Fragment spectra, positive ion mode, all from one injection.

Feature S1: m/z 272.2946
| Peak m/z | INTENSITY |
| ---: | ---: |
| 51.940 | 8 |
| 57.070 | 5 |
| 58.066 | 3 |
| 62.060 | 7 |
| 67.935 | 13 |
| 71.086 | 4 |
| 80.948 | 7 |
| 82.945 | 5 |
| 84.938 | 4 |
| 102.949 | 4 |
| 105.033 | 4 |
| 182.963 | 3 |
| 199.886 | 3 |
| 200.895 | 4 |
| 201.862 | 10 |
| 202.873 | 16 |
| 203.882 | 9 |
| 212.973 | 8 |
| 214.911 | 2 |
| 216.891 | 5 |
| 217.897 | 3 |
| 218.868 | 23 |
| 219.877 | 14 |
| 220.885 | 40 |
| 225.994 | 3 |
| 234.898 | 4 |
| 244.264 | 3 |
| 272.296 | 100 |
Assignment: Reads as inorganic or metal-containing ion. (p = 0.80) The spectrum may be mixed. tR 16.8 min. CE 32.

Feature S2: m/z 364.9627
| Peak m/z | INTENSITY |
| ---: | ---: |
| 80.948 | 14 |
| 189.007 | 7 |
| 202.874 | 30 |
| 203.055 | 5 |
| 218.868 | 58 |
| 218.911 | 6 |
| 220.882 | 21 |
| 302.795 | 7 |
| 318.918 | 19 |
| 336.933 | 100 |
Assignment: Reads as inorganic or metal-containing ion. (p = 0.80) The spectrum may be mixed. tR 16.9 min. CE 32.

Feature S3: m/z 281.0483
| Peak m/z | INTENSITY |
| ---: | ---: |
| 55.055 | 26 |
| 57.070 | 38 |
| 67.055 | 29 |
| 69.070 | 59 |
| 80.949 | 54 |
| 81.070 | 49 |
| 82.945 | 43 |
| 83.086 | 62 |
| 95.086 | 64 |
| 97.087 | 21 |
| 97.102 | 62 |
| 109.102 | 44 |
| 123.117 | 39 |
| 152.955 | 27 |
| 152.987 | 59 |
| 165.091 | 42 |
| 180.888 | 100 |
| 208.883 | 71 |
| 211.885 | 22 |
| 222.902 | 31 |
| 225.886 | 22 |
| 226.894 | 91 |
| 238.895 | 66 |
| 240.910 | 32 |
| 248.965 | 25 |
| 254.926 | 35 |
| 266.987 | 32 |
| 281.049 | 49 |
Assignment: Reads as inorganic or metal-containing ion. A better scan would help confirm this. (p = 0.78) The spectrum may be mixed. tR 16.8 min. CE 32.

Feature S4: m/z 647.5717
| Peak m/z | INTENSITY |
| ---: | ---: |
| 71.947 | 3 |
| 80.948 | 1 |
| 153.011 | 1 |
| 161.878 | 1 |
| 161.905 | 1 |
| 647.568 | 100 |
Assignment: Reads as inorganic or metal-containing ion. (p = 0.65). tR 16.8 min. CE 32.

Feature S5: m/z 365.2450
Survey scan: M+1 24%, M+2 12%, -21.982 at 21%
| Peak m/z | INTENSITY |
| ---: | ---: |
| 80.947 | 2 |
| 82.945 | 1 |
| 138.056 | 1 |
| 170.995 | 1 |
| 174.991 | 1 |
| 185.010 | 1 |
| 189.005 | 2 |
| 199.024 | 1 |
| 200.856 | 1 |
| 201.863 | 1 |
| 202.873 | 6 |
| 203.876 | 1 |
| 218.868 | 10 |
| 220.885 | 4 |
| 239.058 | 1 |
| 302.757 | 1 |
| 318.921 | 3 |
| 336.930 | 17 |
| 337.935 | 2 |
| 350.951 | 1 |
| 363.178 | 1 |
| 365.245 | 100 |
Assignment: Composition C23H34NaO2+; not identified further. Another ion of the same compound would help confirm this. tR 16.9 min. CE 32.

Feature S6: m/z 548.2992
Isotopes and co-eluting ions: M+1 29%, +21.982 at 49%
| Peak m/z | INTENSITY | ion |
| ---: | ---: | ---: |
| 67.055 | 18 | C5H7+ |
| 69.070 | 11 | C5H9+ |
| 79.054 | 10 | C6H7+ |
| 80.948 | 25 |  |
| 81.070 | 22 | C6H9+ |
| 88.039 | 61 | C3H6NO2+ |
| 93.070 | 17 | C7H9+ |
| 95.086 | 30 | C7H11+ |
| 98.984 | 23 | H4O4P+ |
| 106.050 | 52 | C3H8NO3+ |
| 107.049 | 56 | C7H7O+ |
| 109.101 | 11 | C8H13+ |
| 121.099 | 12 |  |
| 131.086 | 13 | C10H11+ |
| 149.060 | 36 | C9H9O2+ |
| 155.012 | 12 |  |
| 163.114 | 11 |  |
| 173.020 | 12 | C3H10O6P+ |
| 289.250 | 25 |  |
| 345.274 | 11 |  |
| 356.809 | 10 |  |
| 363.290 | 100 | C23H39O3+ (C3H8NO6P lost) |
| 443.248 | 11 |  |
| 444.719 | 10 |  |
| 497.178 | 12 |  |
Assignment: A weak lead: LPS 20:3, C26H46NO9P, [M+H]+. (p = 0.60). tR 16.8 min. CE 32.

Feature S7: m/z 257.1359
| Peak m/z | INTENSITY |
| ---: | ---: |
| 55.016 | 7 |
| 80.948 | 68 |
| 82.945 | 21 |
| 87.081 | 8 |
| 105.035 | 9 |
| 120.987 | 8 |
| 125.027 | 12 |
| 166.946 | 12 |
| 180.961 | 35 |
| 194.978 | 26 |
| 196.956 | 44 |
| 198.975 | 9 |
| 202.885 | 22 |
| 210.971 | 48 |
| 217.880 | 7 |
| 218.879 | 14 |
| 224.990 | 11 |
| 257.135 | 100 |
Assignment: Reads as inorganic or metal-containing ion. (p = 0.80) The spectrum may be mixed. tR 16.9 min. CE 32.

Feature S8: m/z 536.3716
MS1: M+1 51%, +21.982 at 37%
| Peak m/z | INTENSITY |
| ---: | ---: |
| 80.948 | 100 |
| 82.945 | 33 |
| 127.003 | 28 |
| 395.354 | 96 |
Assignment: Best ion formula, uncertain: C27H55NO7P+. tR 16.8 min. CE 32.

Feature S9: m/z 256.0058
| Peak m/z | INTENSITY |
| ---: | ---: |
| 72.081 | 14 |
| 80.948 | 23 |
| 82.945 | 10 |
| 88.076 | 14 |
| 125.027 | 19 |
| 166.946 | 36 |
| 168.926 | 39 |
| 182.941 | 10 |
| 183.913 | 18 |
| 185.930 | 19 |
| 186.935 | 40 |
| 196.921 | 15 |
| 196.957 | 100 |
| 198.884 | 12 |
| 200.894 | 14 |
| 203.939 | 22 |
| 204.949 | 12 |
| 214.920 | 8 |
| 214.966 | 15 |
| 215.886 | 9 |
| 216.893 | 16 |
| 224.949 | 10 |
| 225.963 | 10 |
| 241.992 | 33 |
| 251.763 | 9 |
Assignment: Reads as inorganic or metal-containing ion. (p = 0.80). tR 16.8 min. CE 32.

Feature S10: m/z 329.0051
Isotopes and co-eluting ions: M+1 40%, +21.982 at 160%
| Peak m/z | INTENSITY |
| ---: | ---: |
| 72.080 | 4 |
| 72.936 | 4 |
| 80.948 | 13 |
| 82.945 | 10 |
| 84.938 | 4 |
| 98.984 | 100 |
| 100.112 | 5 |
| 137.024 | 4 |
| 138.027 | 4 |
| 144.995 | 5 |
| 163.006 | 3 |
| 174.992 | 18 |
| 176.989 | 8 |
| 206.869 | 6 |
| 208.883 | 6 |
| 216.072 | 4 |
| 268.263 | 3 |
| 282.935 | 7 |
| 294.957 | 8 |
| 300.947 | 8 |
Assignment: Reads as inorganic or metal-containing ion. (p = 0.80). tR 16.8 min. CE 32.

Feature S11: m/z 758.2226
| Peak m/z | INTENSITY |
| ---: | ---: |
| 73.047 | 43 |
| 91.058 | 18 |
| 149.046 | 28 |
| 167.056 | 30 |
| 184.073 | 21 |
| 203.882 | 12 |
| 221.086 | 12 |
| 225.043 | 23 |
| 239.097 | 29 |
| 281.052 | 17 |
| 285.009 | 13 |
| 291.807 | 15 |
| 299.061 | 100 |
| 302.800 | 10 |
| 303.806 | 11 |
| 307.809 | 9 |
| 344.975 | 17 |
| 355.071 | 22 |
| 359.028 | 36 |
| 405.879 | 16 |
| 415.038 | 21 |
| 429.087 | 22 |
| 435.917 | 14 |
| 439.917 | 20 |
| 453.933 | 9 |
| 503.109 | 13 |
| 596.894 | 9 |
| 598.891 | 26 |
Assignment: By mass alone: 167.056 C6H7N4O2+, 149.046 C6H5N4O+. The spectrum may be mixed. tR 16.8 min. CE 32.

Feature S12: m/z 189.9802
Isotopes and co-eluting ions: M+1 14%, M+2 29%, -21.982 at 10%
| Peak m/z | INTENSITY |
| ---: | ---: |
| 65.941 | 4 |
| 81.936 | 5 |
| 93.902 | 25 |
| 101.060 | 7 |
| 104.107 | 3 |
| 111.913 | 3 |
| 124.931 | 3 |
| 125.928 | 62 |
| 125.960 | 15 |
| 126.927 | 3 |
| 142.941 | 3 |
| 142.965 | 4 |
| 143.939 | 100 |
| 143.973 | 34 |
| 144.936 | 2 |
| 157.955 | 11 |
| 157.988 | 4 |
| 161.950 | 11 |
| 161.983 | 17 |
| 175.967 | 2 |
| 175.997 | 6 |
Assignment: Reads as inorganic or metal-containing ion. (p = 0.80). tR 16.9 min. CE 32.

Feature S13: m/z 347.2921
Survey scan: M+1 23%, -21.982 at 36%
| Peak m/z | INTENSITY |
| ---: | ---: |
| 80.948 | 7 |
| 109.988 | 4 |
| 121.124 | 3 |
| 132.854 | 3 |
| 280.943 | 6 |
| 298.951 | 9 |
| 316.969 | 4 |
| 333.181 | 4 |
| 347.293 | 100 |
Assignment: Composition C21H40NaO2+; not identified further. Another ion of the same compound would help confirm this. tR 16.8 min. CE 32.

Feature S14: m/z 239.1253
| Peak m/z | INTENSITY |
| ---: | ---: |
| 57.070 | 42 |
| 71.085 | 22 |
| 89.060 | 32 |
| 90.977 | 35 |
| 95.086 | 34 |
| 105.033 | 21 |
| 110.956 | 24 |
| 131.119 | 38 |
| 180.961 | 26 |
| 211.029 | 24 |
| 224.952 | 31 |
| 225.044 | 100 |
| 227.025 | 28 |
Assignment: Reads as metal adduct ion. A better scan would help confirm this. (p = 0.90) The spectrum may be mixed. tR 16.8 min. CE 32.

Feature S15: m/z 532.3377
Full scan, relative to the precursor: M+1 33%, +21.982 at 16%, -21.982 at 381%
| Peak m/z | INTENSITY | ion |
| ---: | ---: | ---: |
| 71.086 | 3 |  |
| 80.948 | 16 |  |
| 82.945 | 2 |  |
| 120.966 | 12 |  |
| 145.999 | 2 |  |
| 164.009 | 3 |  |
| 176.993 | 2 |  |
| 195.002 | 10 |  |
| 369.337 | 20 | C23H45O3+ (C2H7NNaO4P lost) |
| 409.333 | 2 |  |
| 471.283 | 21 |  |
| 489.295 | 100 | C23H47NaO7P+ (C2H5N lost) |
| 489.429 | 2 |  |
| 490.295 | 2 |  |
| 532.338 | 36 | C25H52NNaO7P+ (precursor) |
Assignment: A weak lead: LPE 20:0, C25H52NO7P, [M+Na]+. (p = 0.66). tR 16.7 min. CE 32.

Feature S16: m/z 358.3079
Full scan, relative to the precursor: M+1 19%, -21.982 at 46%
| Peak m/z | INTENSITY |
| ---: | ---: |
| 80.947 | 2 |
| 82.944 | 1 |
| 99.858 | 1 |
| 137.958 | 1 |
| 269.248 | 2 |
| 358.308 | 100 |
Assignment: Composition C22H41NNaO+; not identified further. Another ion of the same compound would help confirm this. tR 16.8 min. CE 32.

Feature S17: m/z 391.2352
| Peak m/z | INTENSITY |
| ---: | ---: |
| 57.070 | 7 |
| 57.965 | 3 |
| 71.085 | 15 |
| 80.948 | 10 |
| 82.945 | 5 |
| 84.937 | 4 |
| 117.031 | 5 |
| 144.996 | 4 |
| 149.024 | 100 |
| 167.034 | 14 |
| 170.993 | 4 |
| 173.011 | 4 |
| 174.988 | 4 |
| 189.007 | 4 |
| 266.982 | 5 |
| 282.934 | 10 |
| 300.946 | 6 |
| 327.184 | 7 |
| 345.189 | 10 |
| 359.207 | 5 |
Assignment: By mass alone: 71.085 C5H11+, 57.070 C4H9+. tR 16.8 min. CE 32.

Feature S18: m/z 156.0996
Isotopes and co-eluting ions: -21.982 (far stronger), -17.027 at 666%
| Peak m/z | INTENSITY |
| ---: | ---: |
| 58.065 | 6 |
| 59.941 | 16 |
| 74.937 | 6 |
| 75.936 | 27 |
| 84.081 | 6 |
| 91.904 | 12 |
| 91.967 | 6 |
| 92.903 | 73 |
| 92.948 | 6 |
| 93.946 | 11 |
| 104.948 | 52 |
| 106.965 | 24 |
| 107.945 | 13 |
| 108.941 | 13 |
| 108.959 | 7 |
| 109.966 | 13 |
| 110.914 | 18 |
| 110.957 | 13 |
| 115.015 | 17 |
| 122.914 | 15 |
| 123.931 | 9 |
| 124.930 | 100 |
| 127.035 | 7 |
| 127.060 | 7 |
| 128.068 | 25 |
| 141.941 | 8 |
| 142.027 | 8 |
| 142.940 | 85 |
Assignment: Neutral losses: C2H4 to 128.068. By mass alone: 84.081 C5H10N+, 58.065 C3H8N+. tR 16.7 min. CE 32.

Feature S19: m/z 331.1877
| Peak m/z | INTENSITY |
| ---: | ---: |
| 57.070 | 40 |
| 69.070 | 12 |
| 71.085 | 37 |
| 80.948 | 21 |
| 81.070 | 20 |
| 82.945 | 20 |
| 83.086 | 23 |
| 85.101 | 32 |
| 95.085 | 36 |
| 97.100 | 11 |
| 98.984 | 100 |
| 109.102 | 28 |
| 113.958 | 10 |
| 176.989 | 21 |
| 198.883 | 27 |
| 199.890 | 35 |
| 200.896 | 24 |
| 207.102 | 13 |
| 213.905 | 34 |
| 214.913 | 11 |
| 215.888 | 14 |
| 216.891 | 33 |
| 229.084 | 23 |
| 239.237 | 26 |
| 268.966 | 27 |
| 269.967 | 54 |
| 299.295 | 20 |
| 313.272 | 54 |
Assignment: Best ion formula, uncertain: C18H28NaO4+. The spectrum may be mixed. tR 16.8 min. CE 32.

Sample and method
Sample origin: Homo sapiens
Acquired on: Thermo Q Exactive HF-X Orbitrap
Study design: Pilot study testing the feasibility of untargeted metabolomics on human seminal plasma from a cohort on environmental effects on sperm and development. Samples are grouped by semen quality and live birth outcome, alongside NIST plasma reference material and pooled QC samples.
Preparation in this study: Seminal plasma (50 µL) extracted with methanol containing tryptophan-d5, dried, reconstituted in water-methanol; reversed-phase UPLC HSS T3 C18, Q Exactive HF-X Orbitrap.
Material: seminal plasma
Birth outcome: Not-live birth
Clinical group: low semen quality
Project: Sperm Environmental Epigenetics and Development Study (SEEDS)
